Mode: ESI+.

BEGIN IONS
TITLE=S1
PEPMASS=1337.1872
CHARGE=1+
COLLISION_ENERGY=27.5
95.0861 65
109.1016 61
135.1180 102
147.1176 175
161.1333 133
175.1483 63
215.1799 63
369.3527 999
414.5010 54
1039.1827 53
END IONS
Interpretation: Ion formula probably C90H155NNaO4+. This ion alone may not settle the call. Confidence 0.63. Retention 21.4 min.
Peak assignments: m/z 95.0861 C7H11+; m/z 109.1016 C8H13+; m/z 135.1180 C10H15+; m/z 147.1176 C11H15+; m/z 161.1333 C12H17+; m/z 175.1483 C13H19+; m/z 215.1799 C16H23+

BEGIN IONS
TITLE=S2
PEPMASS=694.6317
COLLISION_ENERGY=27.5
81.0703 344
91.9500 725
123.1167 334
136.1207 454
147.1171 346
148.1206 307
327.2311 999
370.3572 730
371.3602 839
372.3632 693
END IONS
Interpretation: By mass alone: 147.1171 C11H15+, 123.1167 C9H15+, 81.0703 C6H9+. Retention 21.4 min.

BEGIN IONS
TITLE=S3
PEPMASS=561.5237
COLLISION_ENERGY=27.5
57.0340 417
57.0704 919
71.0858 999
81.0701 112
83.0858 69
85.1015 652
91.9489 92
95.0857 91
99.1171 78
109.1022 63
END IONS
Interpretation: Ion formula probably C37H69O3+. This ion alone may not settle the call. Confidence 0.83. Retention 21.4 min.
Peak assignments: m/z 57.0340 C3H5O+; m/z 57.0704 C4H9+; m/z 71.0858 C5H11+; m/z 81.0701 C6H9+; m/z 83.0858 C6H11+; m/z 85.1015 C6H13+; m/z 95.0857 C7H11+; m/z 99.1171 C7H15+; m/z 109.1022 C8H13+

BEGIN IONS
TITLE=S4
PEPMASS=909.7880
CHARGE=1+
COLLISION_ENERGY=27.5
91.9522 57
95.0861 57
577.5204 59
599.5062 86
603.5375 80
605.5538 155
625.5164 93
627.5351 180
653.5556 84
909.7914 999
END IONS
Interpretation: Ion C57H106NaO6+, likely [M+Na]+ of C57H106O6; structure open. Class: Glycerolipids. Confidence 0.87. Retention 21.4 min.
Peak assignments: m/z 95.0861 C7H11+; m/z 625.5164 C39H70NaO4+; m/z 909.7914 C57H106NaO6+ precursor

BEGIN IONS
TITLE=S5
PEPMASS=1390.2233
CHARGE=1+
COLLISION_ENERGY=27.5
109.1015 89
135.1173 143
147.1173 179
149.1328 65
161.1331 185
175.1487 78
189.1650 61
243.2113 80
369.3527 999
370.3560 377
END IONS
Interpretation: By mass alone: 161.1331 C12H17+, 149.1328 C11H17+, 147.1173 C11H15+, 135.1173 C10H15+, 109.1015 C8H13+. Retention 21.4 min.

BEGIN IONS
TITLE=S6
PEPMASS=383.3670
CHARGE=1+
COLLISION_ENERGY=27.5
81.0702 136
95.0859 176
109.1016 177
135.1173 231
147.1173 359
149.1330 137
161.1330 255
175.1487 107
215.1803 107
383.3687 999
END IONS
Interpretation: Ion formula C28H47+; adduct and structure open. Class: Steroids and steroid derivatives. Confidence 1.00. Retention 21.4 min.
Peak assignments: m/z 81.0702 C6H9+; m/z 95.0859 C7H11+; m/z 109.1016 C8H13+; m/z 135.1173 C10H15+; m/z 147.1173 C11H15+; m/z 149.1330 C11H17+; m/z 161.1330 C12H17+; m/z 175.1487 C13H19+; m/z 215.1803 C16H23+ loss of C12H24; m/z 383.3687 C28H47+ precursor
Chance of each structure: Campesterol, CC(C)C(C)CCC(C)C1CCC2C3CC=C4CC(O)CCC4(C)C3CCC12C as [M+H-H2O]+: 0.30; 6alpha-hydroxycampestanol, CC(C)C(C)CCC(C)C1CCC2C3CC(O)C4CC(O)CCC4(C)C3CCC12C as [M+H-2H2O]+: 0.04; none of these: 0.66

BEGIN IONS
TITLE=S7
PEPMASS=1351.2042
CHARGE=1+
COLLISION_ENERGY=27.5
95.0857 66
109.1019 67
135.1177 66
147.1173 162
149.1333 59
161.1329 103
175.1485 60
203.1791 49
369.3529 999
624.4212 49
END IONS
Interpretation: By mass alone: 161.1329 C12H17+, 149.1333 C11H17+, 147.1173 C11H15+, 135.1177 C10H15+, 109.1019 C8H13+, 95.0857 C7H11+. Retention 21.4 min.

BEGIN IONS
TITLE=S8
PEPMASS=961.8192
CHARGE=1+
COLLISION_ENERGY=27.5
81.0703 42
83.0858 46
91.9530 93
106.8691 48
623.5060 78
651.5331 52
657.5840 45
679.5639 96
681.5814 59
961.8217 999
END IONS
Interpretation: Ion formula probably C61H110NaO6+. Retention 21.4 min.
Peak assignments: m/z 81.0703 C6H9+; m/z 83.0858 C6H11+; m/z 961.8217 C61H110NaO6+ precursor

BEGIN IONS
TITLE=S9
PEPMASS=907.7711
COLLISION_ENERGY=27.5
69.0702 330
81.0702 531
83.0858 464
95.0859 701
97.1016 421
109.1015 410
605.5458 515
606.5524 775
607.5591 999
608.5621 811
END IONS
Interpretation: Ion formula probably C57H104NaO6+. A better scan would help confirm this. Confidence 0.72. The spectrum may be mixed. Retention 21.4 min.
Peak assignments: m/z 69.0702 C5H9+; m/z 81.0702 C6H9+; m/z 83.0858 C6H11+; m/z 95.0859 C7H11+; m/z 97.1016 C7H13+; m/z 109.1015 C8H13+; m/z 605.5458 C37H74NaO4+

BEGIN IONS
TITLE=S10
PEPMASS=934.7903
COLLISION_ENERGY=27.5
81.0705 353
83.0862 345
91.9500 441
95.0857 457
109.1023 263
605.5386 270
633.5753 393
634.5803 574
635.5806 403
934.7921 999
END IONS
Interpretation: Ion formula probably C59H106NaO6+. The selected precursor is its M+1 isotope peak. Confidence 0.69. The spectrum may be mixed. Retention 21.4 min.

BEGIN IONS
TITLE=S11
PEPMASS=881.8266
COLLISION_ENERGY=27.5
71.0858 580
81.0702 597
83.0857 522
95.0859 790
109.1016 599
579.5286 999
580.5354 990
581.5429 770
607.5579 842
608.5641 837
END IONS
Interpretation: Ion formula C54H109N2O6+; adduct and structure open. This ion alone may not settle the call. Confidence 0.94. Retention 21.5 min.
Peak assignments: m/z 71.0858 C5H11+; m/z 81.0702 C6H9+; m/z 83.0857 C6H11+; m/z 95.0859 C7H11+; m/z 109.1016 C8H13+; m/z 580.5354 C36H70NO4+; m/z 608.5641 C38H74NO4+

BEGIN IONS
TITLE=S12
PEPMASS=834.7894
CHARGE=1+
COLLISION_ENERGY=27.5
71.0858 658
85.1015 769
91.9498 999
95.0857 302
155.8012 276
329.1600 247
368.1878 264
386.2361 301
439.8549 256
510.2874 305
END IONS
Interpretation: Ion formula probably C53H104NO5+. A better scan would help confirm this. Retention 21.5 min.

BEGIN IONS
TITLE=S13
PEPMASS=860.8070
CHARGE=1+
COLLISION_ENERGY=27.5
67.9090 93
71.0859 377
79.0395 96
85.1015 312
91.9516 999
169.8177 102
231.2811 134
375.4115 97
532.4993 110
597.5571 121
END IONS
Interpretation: Ion formula probably C55H106NO5+. A better scan would help confirm this. Some main peaks are unassigned, so the spectrum may be mixed. Retention 21.5 min.

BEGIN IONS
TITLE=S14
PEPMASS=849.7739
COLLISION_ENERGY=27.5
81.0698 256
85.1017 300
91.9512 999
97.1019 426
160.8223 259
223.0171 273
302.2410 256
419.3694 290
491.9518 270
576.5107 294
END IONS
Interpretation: Ion formula C53H102NO6+; adduct and structure open. The selected precursor is its M+1 isotope peak. Retention 21.5 min.

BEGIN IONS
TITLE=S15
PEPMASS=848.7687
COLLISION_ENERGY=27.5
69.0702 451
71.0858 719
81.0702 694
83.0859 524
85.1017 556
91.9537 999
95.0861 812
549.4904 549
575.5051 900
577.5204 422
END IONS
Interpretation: Ion formula C53H102NO6+; adduct and structure open. Class: Glycerolipids. Confidence 0.99. Retention 21.5 min.
Peak assignments: m/z 69.0702 C5H9+; m/z 71.0858 C5H11+; m/z 81.0702 C6H9+; m/z 83.0859 C6H11+; m/z 85.1017 C6H13+; m/z 95.0861 C7H11+; m/z 549.4904 C35H65O4+; m/z 575.5051 C37H67O4+; m/z 577.5204 C37H69O4+

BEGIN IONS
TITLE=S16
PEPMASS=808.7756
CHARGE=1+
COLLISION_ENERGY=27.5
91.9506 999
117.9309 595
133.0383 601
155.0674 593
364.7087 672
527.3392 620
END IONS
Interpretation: Ion formula probably C51H102NO5+. A better scan would help confirm this. Some main peaks are unassigned, so the spectrum may be mixed. Retention 21.5 min.

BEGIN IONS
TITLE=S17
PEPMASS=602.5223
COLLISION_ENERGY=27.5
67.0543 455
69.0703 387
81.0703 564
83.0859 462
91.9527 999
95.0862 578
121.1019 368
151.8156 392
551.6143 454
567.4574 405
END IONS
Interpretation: Ion formula C39H69O4+; adduct and structure open. Class: Glycerolipids. The selected precursor is its M+1 isotope peak. Confidence 0.96. Retention 21.5 min.

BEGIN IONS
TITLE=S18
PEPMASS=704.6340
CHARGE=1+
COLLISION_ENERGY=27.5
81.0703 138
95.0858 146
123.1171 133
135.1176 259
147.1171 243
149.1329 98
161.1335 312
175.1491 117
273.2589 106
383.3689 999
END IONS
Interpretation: Ion C48H82NO2+, likely [M+NH4]+ of C48H78O2; structure open. Class: Steroids and steroid derivatives. Confidence 0.96. Retention 21.5 min.
Peak assignments: m/z 81.0703 C6H9+; m/z 95.0858 C7H11+; m/z 123.1171 C9H15+; m/z 135.1176 C10H15+; m/z 147.1171 C11H15+; m/z 149.1329 C11H17+; m/z 161.1335 C12H17+; m/z 175.1491 C13H19+; m/z 273.2589 C20H33+; m/z 383.3689 C28H47+
Chance of each structure for C48H78O2 [M+NH4]+: CCCCCC=CCC=CCC=CCCCCCCC(=O)OC1CCC2(C)C(=CCC3C2CCC2(C)C(C(C)C=CC(C)C(C)C)CCC32)C1: 0.11; CCC=CCC=CCC=CCC=CCCCCCC(=O)OC1CCC2(C)C(=CCC3C2CCC2(C)C(C(C)CCC(CC)C(C)C)CCC32)C1: 0.04; none of these: 0.85

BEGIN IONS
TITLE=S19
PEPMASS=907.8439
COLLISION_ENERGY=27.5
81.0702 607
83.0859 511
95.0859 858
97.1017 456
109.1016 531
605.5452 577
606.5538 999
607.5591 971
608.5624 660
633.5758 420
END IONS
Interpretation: Ion formula C56H111N2O6+; adduct and structure open. This ion alone may not settle the call. Confidence 0.96. Retention 21.5 min.
Peak assignments: m/z 81.0702 C6H9+; m/z 83.0859 C6H11+; m/z 95.0859 C7H11+; m/z 97.1017 C7H13+; m/z 109.1016 C8H13+; m/z 605.5452 C34H73N2O6+; m/z 608.5624 C38H74NO4+; m/z 633.5758 C36H77N2O6+

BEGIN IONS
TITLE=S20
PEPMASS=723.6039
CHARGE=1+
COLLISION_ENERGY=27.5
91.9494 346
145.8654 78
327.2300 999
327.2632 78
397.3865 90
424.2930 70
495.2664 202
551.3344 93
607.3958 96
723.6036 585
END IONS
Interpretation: Likely SE 29:1/20:4, CCC=CCC=CCC=CCC=CCCCCCCC(=O)OC1CCC2(C)C(=CCC3C2CCC2(C)C(C(C)CCC(CC)C(C)C)CCC32)C1 or a close isomer (C49H80O2, [M+Na]+). Class: Steroids and steroid derivatives. This ion alone may not settle the call. Confidence 0.74. Retention 21.5 min.
Peak assignments: m/z 327.2300 C20H32NaO2+; m/z 397.3865 C29H49+; m/z 723.6036 C49H80NaO2+ precursor

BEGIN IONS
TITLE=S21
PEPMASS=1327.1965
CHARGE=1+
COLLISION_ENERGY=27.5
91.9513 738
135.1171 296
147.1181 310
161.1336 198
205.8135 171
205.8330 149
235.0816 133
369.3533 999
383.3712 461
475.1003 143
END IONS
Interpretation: By mass alone: 161.1336 C12H17+, 147.1181 C11H15+, 135.1171 C10H15+. Retention 21.5 min.

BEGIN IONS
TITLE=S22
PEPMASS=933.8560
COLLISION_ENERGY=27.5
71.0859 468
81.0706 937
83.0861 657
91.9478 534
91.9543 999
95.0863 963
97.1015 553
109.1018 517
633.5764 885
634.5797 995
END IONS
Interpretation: Ion formula probably C58H113N2O6+. This ion alone may not settle the call. Confidence 0.88. Retention 21.5 min.
Peak assignments: m/z 71.0859 C5H11+; m/z 81.0706 C6H9+; m/z 83.0861 C6H11+; m/z 95.0863 C7H11+; m/z 97.1015 C7H13+; m/z 109.1018 C8H13+; m/z 633.5764 C36H77N2O6+; m/z 634.5797 C40H76NO4+

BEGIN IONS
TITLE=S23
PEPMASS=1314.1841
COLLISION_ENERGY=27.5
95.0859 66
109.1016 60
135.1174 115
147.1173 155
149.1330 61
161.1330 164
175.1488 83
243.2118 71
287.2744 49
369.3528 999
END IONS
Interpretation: By mass alone: 161.1330 C12H17+, 149.1330 C11H17+, 147.1173 C11H15+, 135.1174 C10H15+, 109.1016 C8H13+, 95.0859 C7H11+. Retention 21.5 min.

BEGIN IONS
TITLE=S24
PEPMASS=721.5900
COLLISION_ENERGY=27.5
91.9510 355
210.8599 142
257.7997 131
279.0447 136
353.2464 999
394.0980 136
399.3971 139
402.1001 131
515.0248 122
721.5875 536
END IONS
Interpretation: Ion formula probably C49H78NaO2+. A better scan would help confirm this. Retention 21.5 min.

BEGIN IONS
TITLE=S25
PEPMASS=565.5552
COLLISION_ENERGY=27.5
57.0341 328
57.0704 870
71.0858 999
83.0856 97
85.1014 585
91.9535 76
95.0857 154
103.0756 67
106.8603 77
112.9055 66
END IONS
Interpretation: Formula candidates: C37H73O3+ (score 0.81, explains 76%). If right, neutral C37H72O3, [M+H]+. Under C37H73O3+: peaks explained: 103.0756 C5H11O2+, 95.0857 C7H11+, 85.1014 C6H13+, 83.0856 C6H11+, 71.0858 C5H11+, 57.0704 C4H9+, 57.0341 C3H5O+. Retention 21.5 min.

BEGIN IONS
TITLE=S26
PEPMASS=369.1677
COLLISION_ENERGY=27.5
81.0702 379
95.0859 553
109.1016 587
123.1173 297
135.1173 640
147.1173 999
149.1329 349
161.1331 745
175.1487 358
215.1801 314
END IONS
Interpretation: By mass alone: 161.1331 C12H17+, 149.1329 C11H17+, 147.1173 C11H15+, 135.1173 C10H15+, 123.1173 C9H15+, 109.1016 C8H13+, 95.0859 C7H11+, 81.0702 C6H9+. The spectrum may be mixed. Retention 21.5 min.

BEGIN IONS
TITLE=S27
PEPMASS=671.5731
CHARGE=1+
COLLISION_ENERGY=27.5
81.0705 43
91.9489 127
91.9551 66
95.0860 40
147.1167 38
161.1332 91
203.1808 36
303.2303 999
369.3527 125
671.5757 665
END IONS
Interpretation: Tentatively the lipid CE 18:2 (C45H76O2, [M+Na]+). Confidence 0.56. Retention 21.6 min.
Peak assignments: m/z 81.0705 C6H9+; m/z 95.0860 C7H11+; m/z 161.1332 C12H17+; m/z 303.2303 C18H32NaO2+; m/z 671.5757 C45H76NaO2+ precursor

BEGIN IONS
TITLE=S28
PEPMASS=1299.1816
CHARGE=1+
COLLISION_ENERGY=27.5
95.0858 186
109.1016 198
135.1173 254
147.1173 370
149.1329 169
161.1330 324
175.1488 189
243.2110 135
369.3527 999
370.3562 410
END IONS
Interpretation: By mass alone: 161.1330 C12H17+, 149.1329 C11H17+, 147.1173 C11H15+, 135.1173 C10H15+, 109.1016 C8H13+, 95.0858 C7H11+. Retention 21.6 min.

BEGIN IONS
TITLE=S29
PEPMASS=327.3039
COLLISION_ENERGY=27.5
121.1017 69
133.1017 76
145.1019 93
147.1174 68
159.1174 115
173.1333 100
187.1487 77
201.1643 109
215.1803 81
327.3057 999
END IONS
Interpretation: Ion formula probably C24H39+. Confidence 0.74. Retention 21.6 min.
Peak assignments: m/z 121.1017 C9H13+; m/z 133.1017 C10H13+ loss of C14H26; m/z 145.1019 C11H13+ loss of C13H26; m/z 147.1174 C11H15+ loss of C13H24; m/z 159.1174 C12H15+ loss of C12H24; m/z 173.1333 C13H17+ loss of C11H22; m/z 187.1487 C14H19+ loss of C10H20; m/z 201.1643 C15H21+ loss of C9H18; m/z 215.1803 C16H23+ loss of C8H16; m/z 327.3057 C24H39+ precursor

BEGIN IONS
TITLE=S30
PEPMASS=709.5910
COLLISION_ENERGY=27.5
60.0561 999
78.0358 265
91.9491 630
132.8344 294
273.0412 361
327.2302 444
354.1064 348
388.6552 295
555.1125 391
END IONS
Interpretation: Ion formula probably C48H78NaO2+. This ion alone may not settle the call. Some main peaks are unassigned, so the spectrum may be mixed. Retention 21.6 min.

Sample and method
MS platform: Thermo Q Exactive Orbitrap
Study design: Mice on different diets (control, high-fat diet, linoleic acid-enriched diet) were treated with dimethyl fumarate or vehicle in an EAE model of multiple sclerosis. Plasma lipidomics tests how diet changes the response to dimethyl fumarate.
This injection: run type: pooled QC; chromatography: Reversed phase; Thermo Acclaim C30 (150 x 2.1mm,3um); material: Blood (plasma)
Title: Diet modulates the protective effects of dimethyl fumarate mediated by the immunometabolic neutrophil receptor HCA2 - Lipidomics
